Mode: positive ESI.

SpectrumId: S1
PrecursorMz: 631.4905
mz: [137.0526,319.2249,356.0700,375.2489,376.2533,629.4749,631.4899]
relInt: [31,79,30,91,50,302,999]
Ion formula C37H68NaO6+; adduct and structure open. This scan alone may not settle the call. RT 10.8 min.

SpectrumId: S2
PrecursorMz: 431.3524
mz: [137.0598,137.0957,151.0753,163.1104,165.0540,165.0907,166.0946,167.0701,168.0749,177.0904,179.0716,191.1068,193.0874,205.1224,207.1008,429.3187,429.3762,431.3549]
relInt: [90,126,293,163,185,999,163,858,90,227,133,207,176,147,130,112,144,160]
Ion formula probably C28H47O3+. This scan alone may not settle the call. Confidence 0.70. RT 10.7 min.
Ranked candidates for C28H46O3 [M+H]+: CC1=C(C)C2=C(CCC(C)(CCCC(C)CCCC(C)CCCC(C)C)O2)C(=O)C1=O: 0.07; CC(=CCC1=C(O)C(C)=C(C)C(=O)C1=O)CCCC(C)CCCC(C)CCCC(C)C: 0.04; Cc1c(O)cc2c(c1C)OC(C)(CCCC(C)CCCC(C)CCCC(C)C)CC2=O: 0.03; none of these: 0.86

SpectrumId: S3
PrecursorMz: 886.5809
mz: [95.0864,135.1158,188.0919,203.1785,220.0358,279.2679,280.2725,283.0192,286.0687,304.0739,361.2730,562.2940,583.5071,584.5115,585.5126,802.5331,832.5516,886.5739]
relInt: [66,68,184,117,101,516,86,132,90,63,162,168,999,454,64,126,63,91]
Fragments: 583.5071 C39H67O3+, 361.2730 C23H37O3+, 286.0687 C8H17NO8P+, 279.2679 C19H35O+, 188.0919 C8H14NO4+, 95.0864 C7H11+. Tentatively CCCCCC=CCC=CCC=CCC=CCCCC(=O)OC(COC=CCCCCCCCCCCCCCC)COP(=O)(O)OCCNCC1(O)OCC(O)C(O)C1O or a related isomer (C47H84NO12P, [M+H]+). Likely class: Glycerophospholipids. Confidence 0.67. RT 10.7 min.
Ranked candidates for C47H84NO12P [M+H]+: CCCCCC=CCC=CCC=CCC=CCCCC(=O)OC(COC=CCCCCCCCCCCCCCC)COP(=O)(O)OCCNCC1(O)OCC(O)C(O)C1O: 0.67; none of these: 0.33

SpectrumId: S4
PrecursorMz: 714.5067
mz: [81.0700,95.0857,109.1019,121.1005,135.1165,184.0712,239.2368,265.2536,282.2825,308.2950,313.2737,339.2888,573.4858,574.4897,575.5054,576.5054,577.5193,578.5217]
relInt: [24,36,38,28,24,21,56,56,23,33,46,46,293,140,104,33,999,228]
Assigned ions: 577.5193 C37H69O4+, 575.5054 C37H67O4+, 239.2368 C16H31O+. Ion formula probably C39H73NO8P+. Confidence 0.85. RT 10.8 min.

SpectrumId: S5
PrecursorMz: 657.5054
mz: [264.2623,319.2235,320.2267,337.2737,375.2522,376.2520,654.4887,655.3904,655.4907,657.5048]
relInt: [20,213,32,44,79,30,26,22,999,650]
Ion formula C39H70NaO6+; adduct and structure open. RT 10.8 min.

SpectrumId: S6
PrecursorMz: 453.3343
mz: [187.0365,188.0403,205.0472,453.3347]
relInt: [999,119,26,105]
Ion formula probably C28H46NaO3+. Confidence 0.58. RT 10.7 min.
Ranked candidates for C28H46O3 [M+Na]+: Cc1c(O)cc2c(c1C=O)OC(C)(CCCC(C)CCCC(C)CCCC(C)C)CC2: 0.11; Cc1cc(O)c(C=O)c2c1OC(C)(CCCC(C)CCCC(C)CCCC(C)C)CC2: 0.10; CC(=O)c1c(O)ccc2c1OC(C)(CCCC(C)CCCC(C)CCCC(C)C)CC2: 0.06; CC(=O)c1cc2c(cc1O)OC(C)(CCCC(C)CCCC(C)CCCC(C)C)CC2: 0.04; none of these: 0.69

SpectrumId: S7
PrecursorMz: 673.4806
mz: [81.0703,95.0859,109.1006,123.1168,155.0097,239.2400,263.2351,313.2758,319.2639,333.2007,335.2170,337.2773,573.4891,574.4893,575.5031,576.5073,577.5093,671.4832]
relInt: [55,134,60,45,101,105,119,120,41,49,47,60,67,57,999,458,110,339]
Ion formula probably C37H70O8P+. This ion alone may not settle the call. RT 10.6 min.

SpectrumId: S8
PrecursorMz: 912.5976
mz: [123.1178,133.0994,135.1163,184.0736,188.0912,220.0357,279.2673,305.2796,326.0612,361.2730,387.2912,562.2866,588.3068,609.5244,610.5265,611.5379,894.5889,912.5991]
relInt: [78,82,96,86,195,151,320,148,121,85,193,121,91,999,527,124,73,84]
No annotation. RT 10.7 min.

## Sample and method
Source given for the study: food metagenome
MS platform: maXis
Study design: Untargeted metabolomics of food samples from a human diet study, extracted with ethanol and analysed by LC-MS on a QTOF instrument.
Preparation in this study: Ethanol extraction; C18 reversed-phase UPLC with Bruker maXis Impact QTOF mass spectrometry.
Method: C18 RP-UPLC, Bruker maXis Impact QTOF
Material: food
Extract: ethanol
Project: ONR - Human Diet - QTOF
Accession: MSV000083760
